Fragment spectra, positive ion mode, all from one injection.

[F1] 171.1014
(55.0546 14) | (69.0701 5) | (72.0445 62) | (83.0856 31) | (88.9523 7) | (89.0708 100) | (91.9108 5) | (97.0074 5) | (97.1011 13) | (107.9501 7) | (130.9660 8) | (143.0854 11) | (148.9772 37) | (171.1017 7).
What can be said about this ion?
The ion is C9H15O3+. A better scan would help confirm this. Eluted at 196 s.

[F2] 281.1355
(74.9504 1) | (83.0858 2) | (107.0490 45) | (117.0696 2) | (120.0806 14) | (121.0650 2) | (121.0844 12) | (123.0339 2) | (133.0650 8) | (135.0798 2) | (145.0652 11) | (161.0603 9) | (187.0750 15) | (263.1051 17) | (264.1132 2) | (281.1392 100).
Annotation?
By mass alone: 120.0806 C8H10N+. Formula: undetermined. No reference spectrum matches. Eluted at 198 s.

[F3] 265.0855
(55.0546 9) | (83.0486 5) C5H7O+ | (84.0808 8) | (93.0694 4) | (101.0595 18) | (109.0641 5) | (122.0706 5) | (145.1004 5) | (149.0946 4) | (165.1377 6) | (166.1224 22) | (204.1746 7) | (237.0908 10) C16H13O2+ | (247.0749 100) C17H11O2+ | (247.1332 7) | (265.0822 45).
Which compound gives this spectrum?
Tentative composition C17H13O3+. (p = 0.79). Eluted at 192 s.

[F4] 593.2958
(65.9672 4) | (84.0804 5) C5H10N+ | (109.0623 4) | (122.0593 5) C7H8NO+ | (140.0702 27) C7H10NO2+ | (148.0754 24) C9H10NO+ | (164.0702 43) C9H10NO2+ | (166.0857 36) C9H12NO2+ | (218.0805 5) C12H12NO3+ | (287.1380 26) C16H19N2O3+ | (307.1649 9) C16H23N2O4+ | (311.1379 88) C18H19N2O3+ | (312.1451 27) C15H22NO6+ | (313.1527 16) C15H23NO6+• | (452.2169 100) C25H30N3O5+ | (453.2201 8).
Which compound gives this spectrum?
C32H41N4O7+; most likely C32H40N4O7 as [M+H]+. No structure assigned. Likely class: Tetrapyrroles and derivatives. (p = 0.88). Eluted at 190 s.

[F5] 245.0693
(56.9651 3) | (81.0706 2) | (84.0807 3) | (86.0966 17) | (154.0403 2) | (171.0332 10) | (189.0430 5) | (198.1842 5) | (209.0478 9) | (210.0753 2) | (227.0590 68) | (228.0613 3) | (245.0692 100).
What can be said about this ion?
Likely metal adduct ion. (p = 0.92). Eluted at 196 s.

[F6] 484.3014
(70.0652 9) C4H8N+ | (84.0808 6) C5H10N+ | (110.0714 42) C5H8N3+ | (140.1830 5) | (156.0766 39) C6H10N3O2+ | (438.2957 7) C23H40N3O5+ | (448.2833 6) | (484.3030 100) C24H42N3O7+ (precursor).
Identity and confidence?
C24H42N3O7+; most likely C24H41N3O7 as [M+H]+. No structure assigned. Likely class: Carboxylic acids and derivatives. (p = 0.80). Eluted at 190 s.
Structure candidates for C24H41N3O7 [M+H]+, most likely first: CC(CCCCCCCCCC(=O)NC(Cc1cnc[nH]1)C(=O)O)OC1OC(C)C(O)CC1O (in silico) 11%; none of these 89%

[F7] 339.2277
(51.0238 2) C4H3+ | (55.0547 3) C4H7+ | (84.0808 7) C5H10N+ | (89.0597 3) | (95.0852 3) C7H11+ | (101.0596 4) C5H9O2+ | (107.0859 3) C8H11+ | (126.0914 4) C7H12NO+ | (139.1229 12) C8H15N2+ | (164.0708 3) C9H10NO2+ | (238.1432 5) C13H20NO3+ | (239.1748 15) C13H23N2O2+ | (258.1891 3) | (322.1696 5) | (339.2282 100) C18H31N2O4+ (precursor).
Best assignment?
Tentative composition C18H31N2O4+. A better scan would help confirm this. (p = 0.80). Eluted at 192 s.

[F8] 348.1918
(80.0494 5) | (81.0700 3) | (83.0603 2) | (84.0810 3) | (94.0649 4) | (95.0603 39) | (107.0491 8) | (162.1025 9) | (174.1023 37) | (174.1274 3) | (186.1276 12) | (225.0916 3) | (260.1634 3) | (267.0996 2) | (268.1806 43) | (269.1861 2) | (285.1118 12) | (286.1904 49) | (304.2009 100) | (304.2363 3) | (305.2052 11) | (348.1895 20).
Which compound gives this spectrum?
By mass alone: 174.1023 C10H12N3+, 162.1025 C9H12N3+, 107.0491 C7H7O+, 95.0603 C5H7N2+. Candidate ion formulas, none certain: C18H26N3O4+ (score 0.08, explains 88%). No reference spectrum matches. Eluted at 197 s.

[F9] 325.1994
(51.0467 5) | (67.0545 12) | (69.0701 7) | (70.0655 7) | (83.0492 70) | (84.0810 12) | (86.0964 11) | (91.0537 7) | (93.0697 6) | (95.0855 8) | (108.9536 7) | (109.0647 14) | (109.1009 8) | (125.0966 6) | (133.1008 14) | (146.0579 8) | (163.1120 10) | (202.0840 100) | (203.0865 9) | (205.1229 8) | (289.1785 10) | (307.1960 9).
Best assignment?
By mass alone: 163.1120 C11H15O+, 133.1008 C10H13+, 109.1009 C8H13+, 109.0647 C7H9O+, 95.0855 C7H11+, 93.0697 C7H9+, 91.0537 C7H7+, 86.0964 C5H12N+, 84.0810 C5H10N+, 83.0492 C5H7O+, 70.0655 C4H8N+, 69.0701 C5H9+, 67.0545 C5H7+. Formula: undetermined. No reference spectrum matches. Eluted at 190 s.

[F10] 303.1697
(81.0699 1) | (84.0805 1) | (96.0809 2) | (107.0857 1) | (124.0756 20) C7H10NO+ | (125.0791 3) | (138.0914 2) | (158.0608 1) | (180.1016 100) C10H14NO2+ | (181.1052 19) | (303.1678 3) C17H23N2O3+ (precursor).
Annotation?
Tentative composition C17H23N2O3+. (p = 0.53). Eluted at 191 s.

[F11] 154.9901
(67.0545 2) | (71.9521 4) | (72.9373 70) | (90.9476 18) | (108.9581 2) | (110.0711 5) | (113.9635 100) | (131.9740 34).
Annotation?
Likely inorganic or metal-containing ion. (p = 0.80). Eluted at 195 s.

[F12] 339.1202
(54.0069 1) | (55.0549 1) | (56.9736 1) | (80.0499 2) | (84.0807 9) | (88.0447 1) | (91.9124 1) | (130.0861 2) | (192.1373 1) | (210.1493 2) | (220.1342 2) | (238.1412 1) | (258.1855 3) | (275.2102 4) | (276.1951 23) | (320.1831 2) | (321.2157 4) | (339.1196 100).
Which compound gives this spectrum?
By mass alone: 130.0861 C6H12NO2+, 84.0807 C5H10N+, 80.0499 C5H6N+. Formula: undetermined. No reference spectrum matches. Eluted at 196 s.

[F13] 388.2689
(74.0603 5) C3H8NO+ | (81.0703 5) C6H9+ | (84.0808 11) C5H10N+ | (88.0759 5) C4H10NO+ | (202.1432 8) C10H20NO3+ | (206.1174 11) C12H16NO2+ | (212.1662 5) | (216.1597 18) C11H22NO3+ | (230.1746 100) C12H24NO3+ | (274.1651 11) C13H24NO5+ | (293.8118 7) | (360.4242 5).
What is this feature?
Tentative composition C20H38NO6+. A better scan would help confirm this. (p = 0.66). Eluted at 197 s.

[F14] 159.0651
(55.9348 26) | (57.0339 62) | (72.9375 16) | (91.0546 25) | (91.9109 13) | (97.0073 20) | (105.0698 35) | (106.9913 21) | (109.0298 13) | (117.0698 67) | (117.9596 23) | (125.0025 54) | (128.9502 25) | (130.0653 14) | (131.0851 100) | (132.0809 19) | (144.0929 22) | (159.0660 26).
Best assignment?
Tentative composition C7H11O4+. A better scan would help confirm this. Eluted at 188 s.

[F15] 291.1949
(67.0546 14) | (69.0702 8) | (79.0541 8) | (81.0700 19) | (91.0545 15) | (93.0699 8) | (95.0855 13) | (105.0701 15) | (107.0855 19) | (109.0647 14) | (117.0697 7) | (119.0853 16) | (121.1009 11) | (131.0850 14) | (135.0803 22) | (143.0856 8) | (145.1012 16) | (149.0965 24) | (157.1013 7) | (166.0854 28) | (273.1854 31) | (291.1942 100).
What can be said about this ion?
Mass differences fit H2O to 273.1854. By mass alone: 157.1013 C12H13+, 149.0965 C10H13O+, 145.1012 C11H13+, 143.0856 C11H11+, 135.0803 C9H11O+, 131.0850 C10H11+, 121.1009 C9H13+, 119.0853 C9H11+, 117.0697 C9H9+, 109.0647 C7H9O+, 107.0855 C8H11+, 105.0701 C8H9+, 95.0855 C7H11+, 93.0699 C7H9+, 91.0545 C7H7+, 81.0700 C6H9+, 79.0541 C6H7+, 69.0702 C5H9+, 67.0546 C5H7+. Formula: undetermined. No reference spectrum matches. Eluted at 189 s.

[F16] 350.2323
(70.0657 3) C4H8N+ | (76.9638 3) | (84.0810 5) C5H10N+ | (86.0960 3) C5H12N+ | (108.8956 4) | (110.0713 5) | (113.0206 3) | (159.1153 3) | (162.0910 5) C10H12NO+ | (288.1951 14) C18H26NO2+ | (290.2096 4) | (350.2325 100) C20H32NO4+ (precursor).
Annotation?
Tentative composition C20H32NO4+. (p = 0.84). Eluted at 192 s.
Structure candidates for C20H31NO4 [M+H]+, most likely first: Acetylfawcettiine, CC(=O)OC1CC2C(OC(C)=O)C(C)CC34C1CCCN3CCCC24 17%; Cc1ccc(OCCN2CCC3(CC2)C(O)CC3OCCO)cc1C 4%; none of these 79%

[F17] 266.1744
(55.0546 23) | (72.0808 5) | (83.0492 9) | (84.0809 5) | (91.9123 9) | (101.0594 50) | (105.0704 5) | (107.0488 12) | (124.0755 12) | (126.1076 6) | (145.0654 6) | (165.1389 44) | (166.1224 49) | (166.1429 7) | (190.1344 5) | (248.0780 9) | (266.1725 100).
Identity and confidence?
By mass alone: 166.1224 C10H16NO+, 124.0755 C7H10NO+, 107.0488 C7H7O+, 105.0704 C8H9+, 101.0594 C5H9O2+, 84.0809 C5H10N+, 83.0492 C5H7O+, 72.0808 C4H10N+, 55.0546 C4H7+. Formula: undetermined. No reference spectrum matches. Eluted at 189 s.

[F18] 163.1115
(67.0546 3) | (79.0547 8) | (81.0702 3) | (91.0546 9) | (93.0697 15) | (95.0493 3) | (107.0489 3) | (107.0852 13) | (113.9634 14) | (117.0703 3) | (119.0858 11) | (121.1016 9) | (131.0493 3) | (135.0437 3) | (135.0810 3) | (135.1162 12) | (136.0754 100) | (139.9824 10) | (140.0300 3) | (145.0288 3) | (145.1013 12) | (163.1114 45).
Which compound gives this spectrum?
The ion is C11H15O+. Some main peaks are unassigned, so the spectrum may be mixed. Eluted at 199 s.

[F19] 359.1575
(51.0072 1) | (70.0654 2) C4H8N+ | (86.0964 25) C5H12N+ | (91.0541 2) C7H7+ | (101.0593 2) C5H9O2+ | (101.1163 2) | (114.0543 2) C5H8NO2+ | (118.0856 2) C5H12NO2+ | (131.0489 4) C9H7O+ | (164.1066 3) C10H14NO+ | (166.1227 2) C10H16NO+ | (195.0788 2) C12H12NaO+ | (199.1797 4) | (204.0631 40) C9H11NNaO3+ | (206.0420 10) C8H9NNaO4+ | (221.0648 2) | (249.0993 3) | (323.1970 2) | (356.9040 2) | (359.1570 100) C17H24N2NaO5+ (precursor).
What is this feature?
C17H24N2NaO5+; most likely C17H24N2O5 as [M+Na]+. No structure assigned. A better scan would help confirm this. (p = 0.73). Eluted at 190 s.

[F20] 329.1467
(55.0546 4) C4H7+ | (70.0653 7) C4H8N+ | (72.0810 6) C4H10N+ | (84.0806 6) C5H10N+ | (93.0701 7) C7H9+ | (100.0759 6) C5H10NO+ | (107.0491 7) C7H7O+ | (132.0419 5) C6H7NNaO+ | (151.9796 5) | (189.1895 6) | (191.0547 11) C8H10NNaO3+• | (293.0805 8) | (311.0919 6) | (329.1461 100) C16H22N2NaO4+ (precursor).
Annotation?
Tentative composition C16H22N2NaO4+. (p = 0.51). Eluted at 187 s.

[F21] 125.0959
(55.0182 11) C3H3O+ | (55.0547 79) C4H7+ | (56.0580 2) | (56.9652 8) | (67.0545 15) C5H7+ | (69.0338 7) C4H5O+ | (69.0701 19) C5H9+ | (71.9521 8) | (79.0543 25) C6H7+ | (81.0699 40) C6H9+ | (83.0491 14) C5H7O+ | (83.0855 8) C6H11+ | (84.0443 6) | (84.9597 86) | (91.0540 2) | (97.0644 2) | (97.1011 38) C7H13+ | (102.9480 2) | (102.9701 14) | (107.0854 22) C8H11+ | (120.9807 4) | (125.0959 100) C8H13O+ (precursor).
Which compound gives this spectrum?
C8H13O+; most likely C8H12O as [M+H]+. No structure assigned. (p = 0.78). Eluted at 195 s.

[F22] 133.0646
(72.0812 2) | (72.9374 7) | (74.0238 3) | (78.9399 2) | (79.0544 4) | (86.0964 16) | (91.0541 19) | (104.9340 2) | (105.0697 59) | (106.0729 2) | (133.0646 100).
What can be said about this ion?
Mass differences fit CO to 105.0697, C2H2O to 91.0541. By mass alone: 105.0697 C8H9+, 91.0541 C7H7+, 86.0964 C5H12N+, 79.0544 C6H7+. Formula: undetermined. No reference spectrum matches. Eluted at 197 s.

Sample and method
Organism or sample type: Mus musculus
MS platform: Q Exactive
Study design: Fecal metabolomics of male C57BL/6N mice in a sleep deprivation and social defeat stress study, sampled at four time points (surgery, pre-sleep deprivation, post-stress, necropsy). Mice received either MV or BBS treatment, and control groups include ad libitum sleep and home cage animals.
This injection: strain: C57BL/6N; method: C18 reverse phase, positive mode, Q Exactive; latitude and longitude as deposited: 42.06 N, 87.67 W; treatment: BBS (control); extract: methanol-water (1:1); sleep: sleep deprivation; time: pre sleep deprivation; material: stool
Data set: ONR Primary - Stool
Repository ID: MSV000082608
